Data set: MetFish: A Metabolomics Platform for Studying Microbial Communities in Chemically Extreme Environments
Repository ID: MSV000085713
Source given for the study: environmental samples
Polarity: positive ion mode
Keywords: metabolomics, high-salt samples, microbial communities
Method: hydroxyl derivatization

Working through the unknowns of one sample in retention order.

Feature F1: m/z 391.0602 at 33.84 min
118.066 85 C8H8N+
151.045 53
178.032 28
190.087 31
193.110 32
196.043 81 C9H10NO2S+
208.043 107 C10H10NO2S+
209.051 834
210.054 40
224.074 999 C11H14NO2S+
225.078 52
Annotation: C18H19N2O2S3+; most likely C18H18N2O2S3 as [M+H]+. No structure assigned.
Ranked candidates for C18H18N2O2S3 [M+H]+: CCOC(=O)c1ccc(SSc2nc3ccccc3s2)c(N(C)C)c1 (in silico) (14%); not listed (86%)

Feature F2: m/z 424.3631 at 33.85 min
57.071 269 C4H9+
71.086 226 C5H11+
73.066 49 C4H9O+
85.102 199 C6H13+
89.060 999
97.102 28
99.118 26
107.071 27
111.117 21
133.086 367
148.076 23
151.097 29
177.113 50
195.035 21
195.123 21
239.150 39
Annotation: Tentatively Laureth-5, CCCCCCCCCCCCOCCOCCOCCOCCOCCO or a related isomer (C22H46O6, [M+NH4]+). Likely class: Organooxygen compounds.
Ranked candidates for C22H46O6 [M+NH4]+: Laureth-5, CCCCCCCCCCCCOCCOCCOCCOCCOCCO (56%); CCCCCC(C)CCCCCOCCOCCOCCOCCOCCO (7%); CCCCCCCCC(C)CCOCCOCCOCCOCCOCCO (6%); CCCCCCC(C)CCCCOCCOCCOCCOCCOCCO (3%); not listed (28%)

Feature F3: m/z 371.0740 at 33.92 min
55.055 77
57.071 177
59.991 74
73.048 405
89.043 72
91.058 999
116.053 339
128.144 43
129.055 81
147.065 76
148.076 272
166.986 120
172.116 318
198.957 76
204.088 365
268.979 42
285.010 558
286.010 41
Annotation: Low-mass fragments fit 57.071 C4H9+, 55.055 C4H7+.

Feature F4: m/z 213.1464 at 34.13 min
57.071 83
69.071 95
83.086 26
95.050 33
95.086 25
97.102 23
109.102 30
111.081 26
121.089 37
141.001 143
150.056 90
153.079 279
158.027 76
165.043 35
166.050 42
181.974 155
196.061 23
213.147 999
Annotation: Low-mass fragments fit 57.071 C4H9+.

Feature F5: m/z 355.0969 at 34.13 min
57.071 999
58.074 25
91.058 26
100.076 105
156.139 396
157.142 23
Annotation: Low-mass fragments fit 57.071 C4H9+. Tentative formulas, best first: C15H19N2O6S+ (score 0.09, explains 83%).

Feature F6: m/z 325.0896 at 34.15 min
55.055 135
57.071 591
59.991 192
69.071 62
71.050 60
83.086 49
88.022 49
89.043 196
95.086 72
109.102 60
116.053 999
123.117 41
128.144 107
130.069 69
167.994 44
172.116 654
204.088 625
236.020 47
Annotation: Low-mass fragments fit 109.102 C8H13+, 69.071 C5H9+, 57.071 C4H9+, 55.055 C4H7+.

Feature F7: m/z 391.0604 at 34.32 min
57.071 28
71.086 21
118.066 71 C8H8N+
148.076 26
149.024 100
151.045 50
178.033 29
181.020 22
190.087 26
193.110 31
196.043 82 C9H10NO2S+
208.043 102 C10H10NO2S+
209.051 803
210.054 34
224.074 999 C11H14NO2S+
225.078 51
229.002 23
Annotation: C18H19N2O2S3+; most likely C18H18N2O2S3 as [M+H]+. No structure assigned.
Ranked candidates for C18H18N2O2S3 [M+H]+: CCOC(=O)c1ccc(SSc2nc3ccccc3s2)c(N(C)C)c1 (in silico) (14%); not listed (86%)

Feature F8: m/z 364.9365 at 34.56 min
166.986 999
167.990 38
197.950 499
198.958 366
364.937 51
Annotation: Reads as inorganic or metal-containing ion.

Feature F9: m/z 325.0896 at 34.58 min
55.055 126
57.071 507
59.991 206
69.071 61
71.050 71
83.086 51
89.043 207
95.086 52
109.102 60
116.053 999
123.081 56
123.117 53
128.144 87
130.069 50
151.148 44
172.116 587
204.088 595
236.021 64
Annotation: Low-mass fragments fit 95.086 C7H11+, 83.086 C6H11+, 69.071 C5H9+, 57.071 C4H9+, 55.055 C4H7+.

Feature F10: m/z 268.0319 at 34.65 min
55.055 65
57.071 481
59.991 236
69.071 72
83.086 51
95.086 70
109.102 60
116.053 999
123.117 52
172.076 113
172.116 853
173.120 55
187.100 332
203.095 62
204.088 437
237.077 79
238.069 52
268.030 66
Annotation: Low-mass fragments fit 57.071 C4H9+, 55.055 C4H7+.

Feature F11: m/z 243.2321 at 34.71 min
55.055 125 C4H7+
57.071 585 C4H9+
67.055 57 C5H7+
69.071 999 C5H9+
71.086 663 C5H11+
81.071 268 C6H9+
83.086 157 C6H11+
85.102 205 C6H13+
95.086 389 C7H11+
97.065 31
97.102 239 C7H13+
99.081 140 C6H11O+
109.102 298 C8H13+
111.117 254 C8H15+
115.076 70 C6H11O2+
123.117 880 C9H15+
124.121 63
137.133 129
Annotation: C15H31O2+; most likely C15H30O2 as [M+H]+. No structure assigned.

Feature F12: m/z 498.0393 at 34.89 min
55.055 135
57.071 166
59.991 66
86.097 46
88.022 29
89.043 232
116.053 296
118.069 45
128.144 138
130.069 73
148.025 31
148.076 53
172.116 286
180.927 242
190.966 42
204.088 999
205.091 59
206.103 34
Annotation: Low-mass fragments fit 128.144 C8H18N+, 57.071 C4H9+, 55.055 C4H7+. Tentative formulas, best first: C16H20NO13S2+ (score 0.13, explains 100%).

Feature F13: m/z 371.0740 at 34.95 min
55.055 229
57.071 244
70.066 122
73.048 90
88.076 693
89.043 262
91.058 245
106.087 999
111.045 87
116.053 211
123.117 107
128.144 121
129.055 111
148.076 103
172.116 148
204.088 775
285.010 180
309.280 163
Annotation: Low-mass fragments fit 128.144 C8H18N+, 106.087 C4H12NO2+, 88.076 C4H10NO+, 70.066 C4H8N+, 57.071 C4H9+, 55.055 C4H7+.

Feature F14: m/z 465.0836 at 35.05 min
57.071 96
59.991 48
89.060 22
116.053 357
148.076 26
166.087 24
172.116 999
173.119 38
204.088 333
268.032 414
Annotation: Low-mass fragments fit 57.071 C4H9+. Tentative formulas, best first: C15H22N4O9PS+ (score 0.20, explains 100%).

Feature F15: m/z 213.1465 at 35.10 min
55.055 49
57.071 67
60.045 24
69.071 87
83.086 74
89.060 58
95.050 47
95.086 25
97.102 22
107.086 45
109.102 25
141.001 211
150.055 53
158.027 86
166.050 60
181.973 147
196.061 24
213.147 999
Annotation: Low-mass fragments fit 89.060 C4H9O2+, 57.071 C4H9+.

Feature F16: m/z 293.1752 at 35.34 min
57.071 623 C4H9+
71.086 595 C5H11+
91.055 287 C7H7+
93.071 238 C7H9+
95.050 49 C6H7O+
105.034 785 C7H5O+
106.038 36
116.053 25
137.060 22
149.024 172 C8H5O3+
163.039 52 C9H7O3+
171.105 28
172.116 23
174.092 21
181.050 999 C9H9O4+
182.053 64
203.094 42
293.176 30 precursor
Annotation: Tentatively 4-O-(2-ethylhexyl) 1-O-methyl benzene-1,4-dicarboxylate, CCCCC(CC)COC(=O)c1ccc(C(=O)OC)cc1 or a related isomer (C17H24O4, [M+H]+). Likely class: Benzene and substituted derivatives.
Ranked candidates for C17H24O4 [M+H]+: 4-O-(2-ethylhexyl) 1-O-methyl benzene-1,4-dicarboxylate, CCCCC(CC)COC(=O)c1ccc(C(=O)OC)cc1 (25%); 1-O-methyl 4-O-octyl benzene-1,4-dicarboxylate, CCCCCCCCOC(=O)c1ccc(C(=O)OC)cc1 (18%); not listed (57%)

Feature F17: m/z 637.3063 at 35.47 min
57.071 263 C4H9+
59.050 33
83.050 133 C5H7O+
147.117 207 C11H15+
189.164 29
239.047 163
295.111 54
337.024 982
338.027 48
393.087 724 C15H23O8P2+
394.091 44
413.055 54 C17H19O8P2+
469.119 408 C21H27O8P2+
470.122 36
525.181 999 C25H35O8P2+
526.185 112
581.244 675 C29H43O8P2+ (loss of C4H8)
582.247 100
Annotation: Ion formula probably C33H51O8P2+.
Ranked candidates for C33H50O8P2 [M+H]+: CC(C)(C)c1ccc(OP2(=O)OCC3(CO2)COP(=O)(Oc2ccc(C(C)(C)C)cc2C(C)(C)C)OC3)c(C(C)(C)C)c1 (31%); not listed (69%)

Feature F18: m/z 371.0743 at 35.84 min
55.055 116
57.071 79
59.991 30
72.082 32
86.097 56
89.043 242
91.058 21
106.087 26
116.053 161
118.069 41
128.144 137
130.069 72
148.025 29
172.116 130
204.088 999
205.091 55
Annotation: Low-mass fragments fit 128.144 C8H18N+, 86.097 C5H12N+, 57.071 C4H9+, 55.055 C4H7+.

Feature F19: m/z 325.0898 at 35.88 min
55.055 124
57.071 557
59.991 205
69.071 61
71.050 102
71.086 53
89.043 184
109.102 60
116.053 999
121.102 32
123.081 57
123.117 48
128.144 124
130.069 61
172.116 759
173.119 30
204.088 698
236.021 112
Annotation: Low-mass fragments fit 71.086 C5H11+, 69.071 C5H9+, 57.071 C4H9+, 55.055 C4H7+.

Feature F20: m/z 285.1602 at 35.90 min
57.071 384 C4H9+
69.071 344 C5H9+
71.050 39 C4H7O+
71.086 217 C5H11+
81.071 65 C6H9+
83.086 246 C6H11+
85.102 190 C6H13+
95.086 165 C7H11+
97.102 122 C7H13+
99.081 140 C6H11O+
109.102 133 C8H13+
111.117 162 C8H15+
123.117 254 C9H15+
137.133 59 C10H17+
270.106 41
270.137 600
271.140 48
285.160 999 precursor
Annotation: Ion formula probably C17H21N2O2+. This scan alone may not settle the call.

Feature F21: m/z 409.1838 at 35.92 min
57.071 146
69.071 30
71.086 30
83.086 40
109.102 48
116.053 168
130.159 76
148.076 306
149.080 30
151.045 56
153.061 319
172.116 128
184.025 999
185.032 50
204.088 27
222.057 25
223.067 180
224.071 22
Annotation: Low-mass fragments fit 130.159 C8H20N+, 57.071 C4H9+.

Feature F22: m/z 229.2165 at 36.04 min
55.055 160 C4H7+
57.071 999 C4H9+
69.071 300 C5H9+
71.086 604 C5H11+
81.071 118 C6H9+
83.086 198 C6H11+
85.102 340 C6H13+
89.060 408
95.086 134 C7H11+
97.102 96 C7H13+
103.076 303 C5H11O2+
108.045 394
109.101 99 C8H13+
117.091 91 C6H13O2+
144.978 161
186.989 116
188.020 353
229.217 115 precursor
Annotation: Tentatively Myristic acid, CCCCCCCCCCCCCC(=O)O or a related isomer (C14H28O2, [M+H]+). Likely class: Fatty Acyls.
Ranked candidates for C14H28O2 [M+H]+: Myristic acid, CCCCCCCCCCCCCC(=O)O (15%); not listed (85%)

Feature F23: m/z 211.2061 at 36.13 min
53.003 31
55.055 35
57.071 999 C4H9+
67.055 184 C5H7+
69.071 222 C5H9+
71.086 754 C5H11+
81.071 239 C6H9+
83.086 90 C6H11+
85.102 411 C6H13+
95.086 472 C7H11+
97.102 44 C7H13+
105.034 118
109.102 185 C8H13+
123.117 46 C9H15+ (loss of C5H12O)
149.061 193
152.071 46
165.042 107
168.077 118
Annotation: Tentatively Myristic acid, CCCCCCCCCCCCCC(=O)O or a related isomer (C14H28O2, [M+H-H2O]+). Likely class: Fatty Acyls.
Ranked candidates for C14H28O2 [M+H-H2O]+: Myristic acid, CCCCCCCCCCCCCC(=O)O (33%); 2-hydroxytetradecan-5-one, CCCCCCCCCC(=O)CCC(C)O (8%); 1-hydroxytetradecan-4-one, CCCCCCCCCCC(=O)CCCO (5%); not listed (54%)

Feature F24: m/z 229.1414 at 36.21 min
55.055 59 C4H7+
57.071 376 C4H9+
69.071 114 C5H9+
71.086 274 C5H11+
81.071 38 C6H9+
83.086 75 C6H11+
85.102 212 C6H13+
89.060 187 C4H9O2+
95.086 53 C7H11+
97.102 38 C7H13+
103.076 177 C5H11O2+
108.045 80
117.091 59 C6H13O2+
131.107 28 C7H15O2+ (loss of C3H7NaO2)
144.978 270
186.989 222
188.020 76
229.141 999 precursor
Annotation: C10H22NaO4+; most likely C10H22O4 as [M+Na]+. No structure assigned. This scan alone may not settle the call.

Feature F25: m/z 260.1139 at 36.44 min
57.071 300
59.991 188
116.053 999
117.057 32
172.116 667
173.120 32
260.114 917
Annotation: Low-mass fragments fit 57.071 C4H9+. Tentative formulas, best first: C12H22NOS2+ (score 0.32, explains 94%).
